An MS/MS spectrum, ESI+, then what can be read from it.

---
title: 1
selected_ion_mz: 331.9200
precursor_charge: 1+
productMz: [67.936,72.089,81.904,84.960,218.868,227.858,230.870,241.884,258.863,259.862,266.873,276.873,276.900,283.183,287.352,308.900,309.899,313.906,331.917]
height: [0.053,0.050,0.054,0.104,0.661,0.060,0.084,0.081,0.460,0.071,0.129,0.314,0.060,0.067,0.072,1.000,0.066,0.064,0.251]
Reads as inorganic or metal-containing ion. Estimated probability 0.80. RT 12.2 min.

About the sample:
Sample origin: Mus musculus
MS platform: Q Exactive
Preparation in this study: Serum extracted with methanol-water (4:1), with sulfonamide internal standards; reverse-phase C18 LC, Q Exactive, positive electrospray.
Sample metadata: health: healthy; material: serum; strain: C57BL/6N; method: C18 reverse phase, positive mode, Q Exactive; extract: methanol-water (4:1); treatment: control (no sleep deprivation)
Dataset: ONR Primary - plasma
